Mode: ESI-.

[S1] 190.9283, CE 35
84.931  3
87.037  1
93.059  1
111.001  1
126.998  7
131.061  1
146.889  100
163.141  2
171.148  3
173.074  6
Likely inorganic or metal-containing ion. This scan alone may not settle the call. The spectrum may be mixed. Retention 6.1 min.

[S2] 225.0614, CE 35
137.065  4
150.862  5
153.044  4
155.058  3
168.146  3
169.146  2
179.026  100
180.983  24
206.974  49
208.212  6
Tentative composition C7H13O8-. This scan alone may not settle the call. Much of the strong signal is not assigned to this ion. Retention 6.2 min.

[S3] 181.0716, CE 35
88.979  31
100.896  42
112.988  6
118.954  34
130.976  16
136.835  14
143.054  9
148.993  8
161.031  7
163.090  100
Tentative composition C6H13O6-. Much of the strong signal is not assigned to this ion. The spectrum may be mixed. Retention 6.2 min.

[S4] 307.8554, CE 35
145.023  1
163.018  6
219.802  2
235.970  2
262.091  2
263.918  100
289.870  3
Likely inorganic or metal-containing ion. Retention 6.2 min.

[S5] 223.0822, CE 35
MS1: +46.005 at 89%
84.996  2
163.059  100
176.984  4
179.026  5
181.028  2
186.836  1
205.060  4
Tentative composition C8H15O7-. Much of the strong signal is not assigned to this ion. Retention 6.3 min.

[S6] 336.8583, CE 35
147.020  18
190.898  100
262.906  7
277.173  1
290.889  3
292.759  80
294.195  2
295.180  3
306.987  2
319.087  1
Likely inorganic or metal-containing ion. This scan alone may not settle the call. Retention 6.3 min.

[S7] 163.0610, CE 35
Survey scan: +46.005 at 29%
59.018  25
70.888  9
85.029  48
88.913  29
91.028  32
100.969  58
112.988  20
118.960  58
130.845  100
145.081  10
Tentative composition C6H11O5-. Much of the strong signal is not assigned to this ion. Retention 6.4 min.

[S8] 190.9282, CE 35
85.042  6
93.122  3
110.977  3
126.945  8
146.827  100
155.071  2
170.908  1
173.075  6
Likely inorganic or metal-containing ion. The spectrum may be mixed. Retention 6.4 min.

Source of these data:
Listed for the study as a whole: Petroselinum crispum, blank sample
Instrument: LTQ-FT (Thermo Fisher Scientific)
This injection: cultivar: Paramount; treatment: greenhouse grown, 15N labeled; organism: Petroselinum crispum; tissue: shoot
Project: LC-MS analysis of parsley
Repository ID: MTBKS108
